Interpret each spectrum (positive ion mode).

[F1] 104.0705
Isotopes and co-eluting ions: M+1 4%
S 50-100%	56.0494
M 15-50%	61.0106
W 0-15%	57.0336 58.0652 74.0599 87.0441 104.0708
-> Likely formula C4H9NO2 ([M+H]+, ion C4H10NO2+). Retention 674 s. Energy setting: 50.
Structure candidates for C4H9NO2 [M+H]+, most likely first: (3-aminooxetan-3-yl)methanol, NC1(CO)COC1: 11%; none of these: 89%
Annotated peaks: 104.0708: C4H10NO2+ (precursor); 87.0441: C4H7O2+ (loss of NH3); 74.0599: C3H8NO+ (loss of CH2O); 58.0652: C3H8N+ (loss of CH2O2); 57.0336: C3H5O+ (loss of CH5NO); 56.0494: C3H6N+ (loss of CH4O2)

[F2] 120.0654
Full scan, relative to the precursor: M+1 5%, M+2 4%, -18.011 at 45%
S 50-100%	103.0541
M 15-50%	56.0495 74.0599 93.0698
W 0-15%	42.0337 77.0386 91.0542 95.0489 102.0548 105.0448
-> Ion formula C4H10NO3+; adduct and structure open. Possibly formed in the source. Retention 674 s. Energy setting: 50.

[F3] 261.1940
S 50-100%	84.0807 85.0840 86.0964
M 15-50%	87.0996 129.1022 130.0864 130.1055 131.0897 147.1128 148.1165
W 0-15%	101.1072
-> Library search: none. Formula: undetermined. By mass alone: 147.1128 C6H15N2O2+, 130.0864 C6H12NO2+, 129.1022 C6H13N2O+, 86.0964 C5H12N+, 84.0807 C5H10N+. Commonly read as 86.0964 (leucine or isoleucine immonium), 84.0807 (lysine or pipecolate immonium), though other structures fit. The spectrum may be mixed. Retention 674 s. Energy setting: 50.

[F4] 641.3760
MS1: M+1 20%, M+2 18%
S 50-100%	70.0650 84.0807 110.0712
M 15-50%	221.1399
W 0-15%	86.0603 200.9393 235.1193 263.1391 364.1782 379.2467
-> [M+H]+ of C32H48N8O6; a weak lead is CCC(C)C(NC(=O)C(N)CCCCN)C(=O)NC(Cc1cnc[nH]1)C(=O)N1CCCC1C(=O)NC(Cc1ccccc1)C(=O)O or something close to it. Likely class: Polypeptides. Retention 675 s. Energy setting: 50.
Structure candidates for C32H48N8O6 [M+H]+, most likely first: CCC(C)C(NC(=O)C(N)CCCCN)C(=O)NC(Cc1cnc[nH]1)C(=O)N1CCCC1C(=O)NC(Cc1ccccc1)C(=O)O: 24%; CC(C)CC(NC(=O)C(N)CCCCN)C(=O)NC(Cc1cnc[nH]1)C(=O)N1CCCC1C(=O)NC(Cc1ccccc1)C(=O)O (in silico): 4%; none of these: 72%
Annotated peaks: 379.2467: C22H35O5+; 364.1782: C22H24N2O3+•; 263.1391: C14H19N2O3+; 235.1193: C11H15N4O2+; 110.0712: C5H8N3+; 86.0603: C4H8NO+; 84.0807: C5H10N+; 70.0650: C4H8N+

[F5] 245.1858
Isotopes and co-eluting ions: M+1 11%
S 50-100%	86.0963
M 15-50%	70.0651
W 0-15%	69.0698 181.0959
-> [M+H]+ of C12H24N2O3; a weak lead is H-Leu-Ile-OH, CCC(C)C(NC(=O)C(N)CC(C)C)C(=O)O or something close to it. Likely class: Carboxylic acids and derivatives. Retention 675 s. Energy setting: 50.
Annotated peaks: 86.0963: C5H12N+; 70.0651: C4H8N+; 69.0698: C5H9+

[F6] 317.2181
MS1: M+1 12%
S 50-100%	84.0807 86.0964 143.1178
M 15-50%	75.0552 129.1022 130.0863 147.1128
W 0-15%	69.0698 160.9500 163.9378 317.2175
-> [M+H]+ of C14H28N4O4; a weak lead is glycylisoleucyllysine, CCC(C)C(NC(=O)CN)C(=O)NC(CCCCN)C(=O)O or something close to it. Likely class: Polypeptides. Retention 675 s. Energy setting: 50.
Structure candidates for C14H28N4O4 [M+H]+, most likely first: glycylisoleucyllysine, CCC(C)C(NC(=O)CN)C(=O)NC(CCCCN)C(=O)O: 9%; glycylleucyllysine, CC(C)CC(NC(=O)CN)C(=O)NC(CCCCN)C(=O)O: 4%; none of these: 87%
Annotated peaks: 317.2175: C14H29N4O4+ (precursor); 147.1128: C6H15N2O2+; 143.1178: C7H15N2O+; 130.0863: C6H12NO2+; 129.1022: C6H13N2O+; 86.0964: C5H12N+; 84.0807: C5H10N+; 75.0552: C2H7N2O+; 69.0698: C5H9+

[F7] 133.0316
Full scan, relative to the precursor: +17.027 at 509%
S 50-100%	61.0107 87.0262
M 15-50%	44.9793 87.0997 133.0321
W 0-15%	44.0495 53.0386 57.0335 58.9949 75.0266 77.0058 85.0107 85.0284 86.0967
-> Likely formula C5H8O2S ([M+H]+, ion C5H9O2S+). Retention 675 s. Energy setting: 50.
Structure candidates for C5H8O2S [M+H]+, most likely first: 3-methylsulfanyloxolan-2-one, CSC1CCOC1=O: 19%; none of these: 81%
Annotated peaks: 133.0321: C5H9O2S+ (precursor); 87.0262: C4H7S+ (loss of CH2O2); 85.0284: C4H5O2+ (loss of CH4S); 85.0107: C4H5S+ (loss of CH4O2); 77.0058: C2H5OS+ (loss of C3H4O); 75.0266: C3H7S+ (loss of C2H2O2); 61.0107: C2H5S+ (loss of C3H4O2); 58.9949: C2H3S+ (loss of C3H6O2); 57.0335: C3H5O+ (loss of C2H4OS); 53.0386: C4H5+ (loss of CH4O2S); 44.9793: CHS+ (loss of C4H8O2)

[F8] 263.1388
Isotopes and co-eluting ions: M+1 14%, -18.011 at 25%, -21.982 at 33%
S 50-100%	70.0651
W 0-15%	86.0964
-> Tentative composition C14H19N2O3+. Retention 676 s. Energy setting: 50.
Annotated peaks: 70.0651: C4H8N+

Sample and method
Organism: Escherichia coli
MS platform: Thermo Orbitrap Exploris 240
Strain: clinical isolate
Material: culture supernatant
Dose: 4x MIC
Time: 2 h
Project: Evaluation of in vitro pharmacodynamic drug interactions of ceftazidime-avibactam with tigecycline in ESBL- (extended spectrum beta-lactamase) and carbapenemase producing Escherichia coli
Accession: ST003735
